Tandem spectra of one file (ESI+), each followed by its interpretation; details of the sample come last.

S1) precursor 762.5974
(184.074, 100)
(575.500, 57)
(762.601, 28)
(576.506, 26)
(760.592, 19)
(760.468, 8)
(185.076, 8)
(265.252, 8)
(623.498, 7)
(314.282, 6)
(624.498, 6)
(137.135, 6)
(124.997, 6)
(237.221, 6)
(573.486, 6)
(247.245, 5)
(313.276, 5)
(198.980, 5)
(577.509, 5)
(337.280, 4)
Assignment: Best ion formula, uncertain: C42H83NO8P+. What was isolated is the M+2 isotope of that ion. Retention time: 757 s.

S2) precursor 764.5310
(575.501, 100)
(184.073, 63)
(576.505, 37)
(762.598, 26)
(577.505, 20)
(761.580, 20)
(311.254, 16)
(339.284, 11)
(623.499, 9)
(764.523, 9) C43H75NO8P+ (precursor)
(760.587, 8)
(313.275, 7) C19H37O3+
(109.103, 7)
(185.076, 7)
(624.508, 6) C37H71NO4P+ (C6H4O4 lost)
(198.977, 6) C7H4O5P+
(247.245, 6) C18H31+
(265.254, 5) C18H33O+
(312.267, 5)
(573.497, 5)
(337.270, 5)
(237.221, 4) C16H29O+
Assignment: Best ion formula, uncertain: C43H75NO8P+. Likely class: Glycerophospholipids. This scan alone may not settle the call. Retention time: 760 s.

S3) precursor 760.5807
(575.503, 100) C37H67O4+ (C5H16NO4P lost)
(184.074, 99)
(760.584, 17) C42H83NO8P+ (precursor)
(576.503, 15)
(185.076, 13)
(623.502, 8)
(186.076, 7)
(263.238, 7) C18H31O+
(337.272, 6) C21H37O3+
(313.270, 6)
(125.000, 6)
(107.085, 5) C8H11+
(109.104, 5)
(149.136, 4)
(239.236, 4)
(311.258, 3)
(747.536, 3)
Assignment: C42H83NO8P+; most likely C42H82NO8P as [M+H]+. No structure assigned. This scan alone may not settle the call. Retention time: 765 s.

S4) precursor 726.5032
(184.073, 100)
(726.505, 12) C40H73NO8P+ (precursor)
(135.118, 8) C10H15+
(146.979, 6)
Assignment: A weak lead: PC 32:4, C40H72NO8P, [M+H]+. Retention time: 922 s.

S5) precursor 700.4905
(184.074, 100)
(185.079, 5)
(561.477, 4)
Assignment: Likely the lipid PC 30:3 (C38H70NO8P, [M+H]+). Retention time: 936 s.

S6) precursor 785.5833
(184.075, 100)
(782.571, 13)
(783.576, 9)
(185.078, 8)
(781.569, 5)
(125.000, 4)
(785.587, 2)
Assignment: Best ion formula, uncertain: C43H82N2O8P+. Retention time: 953 s.

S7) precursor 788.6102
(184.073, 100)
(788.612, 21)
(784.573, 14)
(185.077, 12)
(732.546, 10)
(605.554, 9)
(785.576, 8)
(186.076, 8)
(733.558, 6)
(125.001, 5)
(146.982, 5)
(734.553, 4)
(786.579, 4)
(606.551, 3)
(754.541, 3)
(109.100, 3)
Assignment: Best ion formula, uncertain: C44H85NO8P+. What was isolated is the M+2 isotope of that ion. Retention time: 1020 s.

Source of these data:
Organism: Homo sapiens
Acquired on: maXis
Sample: material: lung tissue; clinical group: cystic fibrosis; extract: ethyl acetate:methanol:water 2:2:1
Title: Cystic Fibrosis Human lung tissue
MassIVE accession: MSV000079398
